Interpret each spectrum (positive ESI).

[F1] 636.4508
495.445 = 10000 = C31H59O4+ (loss of C2H8NO4P)
184.077 = 470 = C12H10NO+
211.210 = 470
441.328 = 470
Identity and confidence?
Ion formula probably C33H67NO8P+.

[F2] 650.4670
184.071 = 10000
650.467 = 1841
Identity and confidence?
Ion formula probably C34H69NO8P+.

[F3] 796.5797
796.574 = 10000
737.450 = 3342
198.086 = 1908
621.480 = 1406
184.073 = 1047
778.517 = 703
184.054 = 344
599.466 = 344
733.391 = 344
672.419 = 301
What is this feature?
Ion formula probably C45H83NO8P+.

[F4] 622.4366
184.071 = 10000
481.411 = 1393
481.439 = 1393
622.432 = 845
337.270 = 548 = C21H37O3+
604.425 = 548
What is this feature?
Ion formula probably C32H65NO8P+.

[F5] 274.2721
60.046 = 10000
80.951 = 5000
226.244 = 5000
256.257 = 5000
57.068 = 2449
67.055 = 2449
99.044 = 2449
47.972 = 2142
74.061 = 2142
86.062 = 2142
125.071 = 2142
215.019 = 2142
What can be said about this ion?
Tentatively Lauryldiethanolamine, CCCCCCCCCCCCN(CCO)CCO or a related isomer (C16H35NO2, [M+H]+). Some main peaks are unassigned, so the spectrum may be mixed.

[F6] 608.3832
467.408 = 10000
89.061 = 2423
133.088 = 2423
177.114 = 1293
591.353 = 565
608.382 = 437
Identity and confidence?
Ion formula probably C26H58NO14+. Some main peaks are unassigned, so the spectrum may be mixed.

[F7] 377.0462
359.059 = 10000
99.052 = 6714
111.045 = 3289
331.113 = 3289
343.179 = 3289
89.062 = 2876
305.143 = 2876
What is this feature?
Ion formula probably C12H18KO11+. Another ion of the same compound would help confirm this. Some main peaks are unassigned, so the spectrum may be mixed.

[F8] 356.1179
85.028 = 10000 = C4H5O2+
69.034 = 9375 = C4H5O+
127.038 = 4250 = C6H7O3+
153.057 = 4250
145.050 = 3416 = C6H9O4+
97.029 = 2544 = C5H5O2+
115.042 = 2544
91.039 = 1708 = C3H7O3+
109.029 = 1708 = C6H5O2+
159.028 = 1708 = C6H7O5+ (loss of C6H15NO6)
161.099 = 1708
227.057 = 1708 = C10H11O6+ (loss of C2H11NO5)
255.048 = 1708 = C11H11O7+ (loss of CH11NO4)
95.046 = 836
101.023 = 836 = C4H5O3+
125.018 = 836
125.060 = 836 = C7H9O2+
143.025 = 836
Annotation?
Ion formula probably C12H22NO11+.
Candidates for C12H18O11 [M+NH4]+, with the chance of each: O=C1OC(C(O)COC2OC(CO)C(O)C(O)C2O)C(=O)C1O (13%); O=C1OC(C(O)CO)C(=O)C1OCC1OC(O)C(O)C(O)C1O (12%); ascorbyl glucoside, O=C1OC(C(O)CO)C(O)=C1OC1OC(CO)C(O)C(O)C1O (10%); other (65%)

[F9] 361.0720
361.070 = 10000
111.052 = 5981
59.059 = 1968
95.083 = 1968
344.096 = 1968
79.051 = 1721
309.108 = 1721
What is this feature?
Ion formula probably C12H18NaO11+. Another ion of the same compound would help confirm this.

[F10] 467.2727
313.273 = 10000 = C19H37O3+ (loss of C3H7O5P)
155.009 = 2448 = C3H8O5P+
57.070 = 559 = C4H9+
85.099 = 559 = C6H13+
89.060 = 559 = C4H9O2+
109.101 = 559 = C8H13+
239.244 = 559
What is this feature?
Ion formula probably C22H44O8P+.

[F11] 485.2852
313.273 = 10000 = C19H37O3+ (loss of C3H9O6P)
155.009 = 980 = C3H8O5P+
What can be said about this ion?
A weak lead: LPG 16:0, C22H45O9P, [M+H]+.

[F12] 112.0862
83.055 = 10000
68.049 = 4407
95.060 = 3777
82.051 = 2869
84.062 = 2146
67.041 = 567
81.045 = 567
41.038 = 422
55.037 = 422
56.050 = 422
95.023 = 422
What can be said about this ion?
The ion is C5H10N3+. Some main peaks are unassigned, so the spectrum may be mixed.

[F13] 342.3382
283.263 = 10000 = C18H35O2+ (loss of C3H9N)
99.049 = 423
Identity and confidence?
Ion formula probably C21H44NO2+.

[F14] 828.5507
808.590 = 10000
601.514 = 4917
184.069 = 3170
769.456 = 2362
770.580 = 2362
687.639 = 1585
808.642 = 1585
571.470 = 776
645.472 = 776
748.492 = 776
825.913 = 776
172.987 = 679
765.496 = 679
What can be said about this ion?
Ion formula probably C48H79NO8P+.

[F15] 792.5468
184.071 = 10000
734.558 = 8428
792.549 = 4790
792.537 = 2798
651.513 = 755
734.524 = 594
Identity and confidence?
Ion formula probably C45H79NO8P+.

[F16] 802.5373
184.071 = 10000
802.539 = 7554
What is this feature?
Ion formula probably C44H78NNaO8P+.

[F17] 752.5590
611.536 = 10000 = C41H71O3+ (loss of C2H8NO4P)
Annotation?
Ion formula probably C43H79NO7P+. Likely class: Glycerophospholipids.

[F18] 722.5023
386.251 = 10000
337.268 = 8970
335.254 = 2805 = C21H35O3+
581.490 = 2786
722.503 = 1633 = C41H73NO7P+ precursor
388.246 = 1152
336.257 = 689
387.246 = 689
460.286 = 689 = C23H43NO6P+
581.527 = 689 = C40H69O2+ (loss of CH4NO5P)
704.507 = 689 = C41H71NO6P+ (loss of H2O)
184.070 = 463
Which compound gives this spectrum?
Ion formula probably C41H73NO7P+.

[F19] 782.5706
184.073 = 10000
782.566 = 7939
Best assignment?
Ion formula probably C42H82NNaO8P+. Another ion of the same compound would help confirm this.

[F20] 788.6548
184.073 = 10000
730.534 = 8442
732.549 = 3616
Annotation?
Ion C45H91NO7P+, likely [M+H]+ of C45H90NO7P; structure open.

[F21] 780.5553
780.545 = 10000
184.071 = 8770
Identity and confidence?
Ion formula probably C42H80NNaO8P+. Another ion of the same compound would help confirm this.

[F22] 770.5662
184.073 = 10000 = C5H15NO4P+
760.574 = 8706
770.572 = 4497 = C43H81NO8P+ precursor
629.541 = 3635
Best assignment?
Ion formula probably C43H81NO8P+.

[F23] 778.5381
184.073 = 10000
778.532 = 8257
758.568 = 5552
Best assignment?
Ion formula probably C42H78NNaO8P+. Another ion of the same compound would help confirm this.

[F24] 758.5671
184.073 = 10000 = C5H15NO4P+
758.564 = 8428 = C42H81NO8P+ precursor
Best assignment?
Ion C42H81NO8P+, likely [M+H]+ of C42H80NO8P; structure open. Likely class: Glycerophospholipids.

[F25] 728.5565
587.536 = 10000 = C39H71O3+ (loss of C2H8NO4P)
What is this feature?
Ion formula probably C41H79NO7P+. Likely class: Glycerophospholipids.
